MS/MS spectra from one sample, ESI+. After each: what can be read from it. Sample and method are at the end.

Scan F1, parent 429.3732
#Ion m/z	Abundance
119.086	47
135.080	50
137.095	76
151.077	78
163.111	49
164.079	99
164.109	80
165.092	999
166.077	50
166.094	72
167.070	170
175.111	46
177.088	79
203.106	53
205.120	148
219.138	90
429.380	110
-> Ion formula probably C29H49O2+. It comes off at 11.3 min.
Peak formulas, by exact mass: 119.086 C9H11+; 135.080 C9H11O+; 163.111 C11H15O+; 165.092 C10H13O2+; 203.106 C13H15O2+; 219.138 C14H19O2+

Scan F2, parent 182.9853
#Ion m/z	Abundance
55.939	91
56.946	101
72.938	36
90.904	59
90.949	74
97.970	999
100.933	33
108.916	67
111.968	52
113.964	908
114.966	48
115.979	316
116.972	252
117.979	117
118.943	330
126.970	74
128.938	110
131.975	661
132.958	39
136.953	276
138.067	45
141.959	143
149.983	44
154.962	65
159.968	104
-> Likely inorganic or metal-containing ion. It comes off at 13.4 min.

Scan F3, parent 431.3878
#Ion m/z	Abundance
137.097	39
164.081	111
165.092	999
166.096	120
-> Tentative formulas, best first: C29H51O2+, score 0.31. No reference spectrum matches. It comes off at 13.6 min.

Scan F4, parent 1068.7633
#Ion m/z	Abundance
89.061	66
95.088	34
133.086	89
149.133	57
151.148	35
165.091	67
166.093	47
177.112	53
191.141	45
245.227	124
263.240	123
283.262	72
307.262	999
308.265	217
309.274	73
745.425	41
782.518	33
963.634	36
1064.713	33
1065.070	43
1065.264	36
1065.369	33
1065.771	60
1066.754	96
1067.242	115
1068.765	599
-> Fragments with one fitting formula: 149.133 C11H17+, 89.061 C4H9O2+. No formula scored well. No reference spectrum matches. It comes off at 12.1 min.

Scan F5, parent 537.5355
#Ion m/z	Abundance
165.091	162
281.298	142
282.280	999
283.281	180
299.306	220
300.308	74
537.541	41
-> [M+H]+ of C34H68N2O2; a weak lead is N-[2-(hexadecanoylamino)ethyl]hexadecanamide, CCCCCCCCCCCCCCCC(=O)NCCNC(=O)CCCCCCCCCCCCCCC or something close to it. Class: Fatty Acyls. It comes off at 12.0 min.
Possible structures for C34H68N2O2 [M+H]+ (probability): N-[2-(hexadecanoylamino)ethyl]hexadecanamide, CCCCCCCCCCCCCCCC(=O)NCCNC(=O)CCCCCCCCCCCCCCC (68%); something else (32%)
Peak formulas, by exact mass: 165.091 C10H13O2+; 282.280 C18H36NO+; 299.306 C18H39N2O+; 537.541 C34H69N2O2+ (precursor)

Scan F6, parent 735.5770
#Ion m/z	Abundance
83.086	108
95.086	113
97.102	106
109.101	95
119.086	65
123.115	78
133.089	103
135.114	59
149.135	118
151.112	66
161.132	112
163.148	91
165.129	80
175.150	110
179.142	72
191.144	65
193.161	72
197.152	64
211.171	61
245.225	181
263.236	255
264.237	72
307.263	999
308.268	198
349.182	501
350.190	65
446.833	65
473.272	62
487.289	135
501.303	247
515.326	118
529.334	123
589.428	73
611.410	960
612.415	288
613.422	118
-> Fragments with one fitting formula: 163.148 C12H19+, 119.086 C9H11+, 109.101 C8H13+, 97.102 C7H13+, 95.086 C7H11+, 83.086 C6H11+. No formula scored well. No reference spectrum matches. It comes off at 10.9 min.

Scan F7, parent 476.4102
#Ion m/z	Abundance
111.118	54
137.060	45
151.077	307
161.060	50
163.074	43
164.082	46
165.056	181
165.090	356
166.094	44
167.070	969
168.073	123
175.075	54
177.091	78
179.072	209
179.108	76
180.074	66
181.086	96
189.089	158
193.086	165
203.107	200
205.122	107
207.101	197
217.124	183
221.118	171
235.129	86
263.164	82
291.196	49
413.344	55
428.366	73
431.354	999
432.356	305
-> Precursor loses C2H7N to 431.354. Fragments with one fitting formula: 111.118 C8H15+. No formula scored well. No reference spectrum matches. It comes off at 10.6 min.

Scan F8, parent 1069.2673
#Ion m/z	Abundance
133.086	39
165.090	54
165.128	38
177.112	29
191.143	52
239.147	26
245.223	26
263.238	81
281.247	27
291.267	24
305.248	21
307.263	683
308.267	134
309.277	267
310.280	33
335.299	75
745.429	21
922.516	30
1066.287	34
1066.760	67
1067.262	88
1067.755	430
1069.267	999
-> Fragments with one fitting formula: 165.128 C11H17O+, 133.086 C6H13O3+. No formula scored well. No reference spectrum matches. It comes off at 13.0 min.

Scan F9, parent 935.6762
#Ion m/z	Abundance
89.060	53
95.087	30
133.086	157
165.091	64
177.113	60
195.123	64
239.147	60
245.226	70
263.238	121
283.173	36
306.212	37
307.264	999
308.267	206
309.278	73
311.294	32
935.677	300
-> Fragments with one fitting formula: 133.086 C6H13O3+, 89.060 C4H9O2+. Possible markers: 133.086 (polyethylene glycol unit). No formula scored well. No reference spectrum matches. It comes off at 10.9 min.

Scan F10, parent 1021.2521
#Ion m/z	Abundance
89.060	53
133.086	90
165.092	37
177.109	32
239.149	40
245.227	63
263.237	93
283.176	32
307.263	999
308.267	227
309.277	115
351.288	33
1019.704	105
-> Fragments with one fitting formula: 133.086 C6H13O3+, 89.060 C4H9O2+. No formula scored well. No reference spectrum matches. It comes off at 11.4 min.

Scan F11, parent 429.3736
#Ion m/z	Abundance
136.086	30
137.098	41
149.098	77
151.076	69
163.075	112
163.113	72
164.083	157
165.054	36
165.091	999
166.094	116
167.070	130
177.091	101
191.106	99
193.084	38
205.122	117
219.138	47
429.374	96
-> The ion is C29H49O2+. This scan alone may not settle the call. It comes off at 10.8 min.
Peak formulas, by exact mass: 151.076 C9H11O2+; 163.113 C11H15O+; 164.083 C10H12O2+•; 165.091 C10H13O2+; 177.091 C11H13O2+; 191.106 C12H15O2+; 205.122 C13H17O2+; 219.138 C14H19O2+; 429.374 C29H49O2+ (precursor)

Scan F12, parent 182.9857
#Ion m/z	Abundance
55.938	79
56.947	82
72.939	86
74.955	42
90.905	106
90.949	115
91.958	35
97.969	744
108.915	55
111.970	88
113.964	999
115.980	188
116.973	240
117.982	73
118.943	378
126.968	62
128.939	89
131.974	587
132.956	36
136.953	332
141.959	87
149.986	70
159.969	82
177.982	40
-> Likely inorganic or metal-containing ion. It comes off at 13.4 min.

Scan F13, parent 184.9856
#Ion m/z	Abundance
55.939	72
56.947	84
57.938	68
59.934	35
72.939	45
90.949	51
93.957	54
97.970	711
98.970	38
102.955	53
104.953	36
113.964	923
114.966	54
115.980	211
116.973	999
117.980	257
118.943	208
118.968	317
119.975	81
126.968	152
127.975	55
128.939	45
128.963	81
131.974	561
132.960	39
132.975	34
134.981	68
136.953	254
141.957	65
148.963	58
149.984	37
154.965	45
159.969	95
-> Likely inorganic or metal-containing ion. It comes off at 13.3 min.

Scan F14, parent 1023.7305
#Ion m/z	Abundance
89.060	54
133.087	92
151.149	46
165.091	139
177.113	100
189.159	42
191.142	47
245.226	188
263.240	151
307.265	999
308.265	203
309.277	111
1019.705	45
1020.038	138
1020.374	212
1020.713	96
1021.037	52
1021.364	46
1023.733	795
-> Fragments with one fitting formula: 133.087 C6H13O3+, 89.060 C4H9O2+. No formula scored well. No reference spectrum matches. It comes off at 12.6 min.

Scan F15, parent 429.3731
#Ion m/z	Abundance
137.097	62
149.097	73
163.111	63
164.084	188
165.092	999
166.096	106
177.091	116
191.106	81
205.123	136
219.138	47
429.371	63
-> C29H49O2+; most likely C29H48O2 as [M+H]+. No structure assigned. Class: Prenol lipids. It comes off at 13.2 min.
Possible structures for C29H48O2 [M+H]+ (probability): C=C(C)CCCC(C)CCCC(C)CCCC1(C)CCc2c(C)c(O)c(C)c(C)c2O1 (30%); C=C(C)C(CCC(C)CCCC(C)C)CCC1(C)CCc2c(C)c(O)c(C)c(C)c2O1 (3%); something else (67%)
Peak formulas, by exact mass: 137.097 C9H13O+; 149.097 C10H13O+; 164.084 C10H12O2+•; 165.092 C10H13O2+; 177.091 C11H13O2+; 191.106 C12H15O2+; 205.123 C13H17O2+; 219.138 C14H19O2+; 429.371 C29H49O2+ (precursor)

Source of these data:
Source given for the study: food metagenome
Mass spectrometer: maXis
Method: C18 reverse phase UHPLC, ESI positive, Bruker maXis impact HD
Material: Noodle_soup_with_vegetables_Asian_style
Setting: liquid
Extract: ethanol-water (9:1)
Food category: food_source_plant
Title: GFOP - Food - Beverage - Data set 1
